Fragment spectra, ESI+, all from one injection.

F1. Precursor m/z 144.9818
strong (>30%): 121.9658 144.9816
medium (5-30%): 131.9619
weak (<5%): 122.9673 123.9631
Reads as inorganic or metal-containing ion. Estimated probability 0.80. Observed at 14.3 min.

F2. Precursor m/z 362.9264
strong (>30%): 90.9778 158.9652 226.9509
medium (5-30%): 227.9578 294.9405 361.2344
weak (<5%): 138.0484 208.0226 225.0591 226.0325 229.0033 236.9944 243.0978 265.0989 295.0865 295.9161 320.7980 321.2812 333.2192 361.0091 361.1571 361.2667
Reads as inorganic or metal-containing ion. Estimated probability 0.80. Observed at 14.6 min.

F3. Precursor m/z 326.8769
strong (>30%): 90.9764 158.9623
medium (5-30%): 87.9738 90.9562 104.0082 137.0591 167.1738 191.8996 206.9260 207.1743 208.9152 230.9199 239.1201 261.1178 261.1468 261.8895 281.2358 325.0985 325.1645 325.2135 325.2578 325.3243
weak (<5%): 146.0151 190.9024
Reads as salt cluster ion (C2H4O4Cl2F3Na3K+). A better scan would help confirm this. Estimated probability 0.95. Observed at 14.6 min.

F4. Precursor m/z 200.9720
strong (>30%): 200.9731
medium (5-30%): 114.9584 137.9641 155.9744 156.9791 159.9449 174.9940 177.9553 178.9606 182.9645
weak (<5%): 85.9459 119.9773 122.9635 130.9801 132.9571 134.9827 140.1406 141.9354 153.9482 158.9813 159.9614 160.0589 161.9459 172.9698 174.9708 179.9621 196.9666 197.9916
Reads as inorganic or metal-containing ion. A better scan would help confirm this. Estimated probability 0.78. Observed at 14.7 min.

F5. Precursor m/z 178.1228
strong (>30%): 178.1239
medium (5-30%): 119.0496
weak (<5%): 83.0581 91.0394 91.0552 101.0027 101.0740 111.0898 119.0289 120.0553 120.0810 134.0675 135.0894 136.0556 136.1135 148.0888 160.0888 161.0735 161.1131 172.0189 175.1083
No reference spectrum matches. Candidate ion formulas, none certain: C11H16NO+, score 0.19. Mass differences fit C3H9N to 119.0496. Small ions: 120.0810 C8H10N+. Observed at 14.7 min.

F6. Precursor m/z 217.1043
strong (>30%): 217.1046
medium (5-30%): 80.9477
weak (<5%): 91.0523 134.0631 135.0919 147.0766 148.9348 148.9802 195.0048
Reads as inorganic or metal-containing ion. A better scan would help confirm this. Estimated probability 0.78. Observed at 14.5 min.

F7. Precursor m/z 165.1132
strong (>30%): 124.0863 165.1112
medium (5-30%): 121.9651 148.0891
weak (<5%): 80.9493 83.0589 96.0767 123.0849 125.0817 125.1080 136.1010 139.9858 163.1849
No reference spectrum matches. Candidate ion formulas, none certain: C8H13N4+, score 0.81. If C8H13N4+: peaks explained: 125.1080 C7H13N2+, 125.0817 C5H9N4+, 124.0863 C6H10N3+, 83.0589 C4H7N2+. Observed at 14.6 min.

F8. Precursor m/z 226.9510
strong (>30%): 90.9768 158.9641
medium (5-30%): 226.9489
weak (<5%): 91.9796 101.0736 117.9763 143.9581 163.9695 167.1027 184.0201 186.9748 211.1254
Reads as inorganic or metal-containing ion. Estimated probability 0.80. Observed at 14.6 min.

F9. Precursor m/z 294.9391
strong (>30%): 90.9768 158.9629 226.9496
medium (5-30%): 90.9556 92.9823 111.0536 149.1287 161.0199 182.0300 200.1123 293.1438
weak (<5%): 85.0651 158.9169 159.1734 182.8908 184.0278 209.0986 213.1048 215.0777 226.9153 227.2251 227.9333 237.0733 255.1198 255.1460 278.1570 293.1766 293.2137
Reads as salt cluster ion (C4O4F6Na3+). Estimated probability 0.97. Observed at 14.6 min.

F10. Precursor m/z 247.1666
strong (>30%): 124.0867 [C6H10N3+] 247.1653 [C12H19N6+ precursor]
medium (5-30%): 125.0885 189.1141 [C10H13N4+] 206.1384 [C10H16N5+]
weak (<5%): 148.0858 [C8H10N3+] 155.8787 165.1133 166.1183
Best ion formula, uncertain: C12H19N6+. Estimated probability 0.74. Observed at 14.7 min.

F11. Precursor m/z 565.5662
strong (>30%): 282.2783 [C18H36NO+] 310.3108 [C20H40NO+] 565.5659 [C36H73N2O2+ precursor]
medium (5-30%): 281.2948 [C18H37N2+] 283.2843 299.3063 [C18H39N2O+] 309.3287 311.3148 327.3372 [C20H43N2O+] 563.3456 563.3901
weak (<5%): 85.1003 93.9850 117.0260 158.9609 226.9529 282.1497 284.2636 284.3007 299.2070 300.3093 307.8095 310.2550 312.3274 328.3382 329.3437 335.1848 383.3170 398.7831 420.7735 430.9318 445.2904 548.7935 562.2743 562.3808 563.7053
Tentatively N-[2-(hexadecanoylamino)ethyl]octadecanamide, CCCCCCCCCCCCCCCCCC(=O)NCCNC(=O)CCCCCCCCCCCCCCC or a related isomer (C36H72N2O2, [M+H]+). Estimated probability 0.52. Observed at 14.3 min.
Structure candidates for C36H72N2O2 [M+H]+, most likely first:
N-[2-(hexadecanoylamino)ethyl]octadecanamide, CCCCCCCCCCCCCCCCCC(=O)NCCNC(=O)CCCCCCCCCCCCCCC: 0.42
other: 0.58

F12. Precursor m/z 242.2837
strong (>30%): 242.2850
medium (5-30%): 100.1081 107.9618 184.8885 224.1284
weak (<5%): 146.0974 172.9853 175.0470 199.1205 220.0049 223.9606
Best ion formula, uncertain: C16H36N+. Observed at 14.6 min.

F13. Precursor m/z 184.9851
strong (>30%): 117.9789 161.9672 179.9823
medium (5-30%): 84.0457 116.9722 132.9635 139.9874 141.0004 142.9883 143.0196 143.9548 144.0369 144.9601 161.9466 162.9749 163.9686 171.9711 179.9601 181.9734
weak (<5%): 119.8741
Reads as inorganic or metal-containing ion. Estimated probability 0.80. Observed at 14.2 min.

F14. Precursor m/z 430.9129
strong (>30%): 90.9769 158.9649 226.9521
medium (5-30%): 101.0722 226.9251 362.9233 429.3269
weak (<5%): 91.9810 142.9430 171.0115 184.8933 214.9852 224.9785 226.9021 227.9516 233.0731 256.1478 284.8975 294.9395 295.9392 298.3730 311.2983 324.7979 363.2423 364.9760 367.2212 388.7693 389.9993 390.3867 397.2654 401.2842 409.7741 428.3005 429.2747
Reads as inorganic or metal-containing ion. Estimated probability 0.80. Observed at 14.6 min.

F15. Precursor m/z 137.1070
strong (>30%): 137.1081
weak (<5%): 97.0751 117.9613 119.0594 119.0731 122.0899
Ion C8H13N2+, likely [M+H]+ of C8H12N2; structure open. Observed at 14.6 min.

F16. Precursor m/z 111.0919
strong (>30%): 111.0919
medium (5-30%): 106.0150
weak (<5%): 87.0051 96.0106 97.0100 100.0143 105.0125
Ion formula C6H11N2+; adduct and structure open. A better scan would help confirm this. Observed at 14.6 min.

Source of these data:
Acquired on: maXis
This injection: run type: blank
Dataset: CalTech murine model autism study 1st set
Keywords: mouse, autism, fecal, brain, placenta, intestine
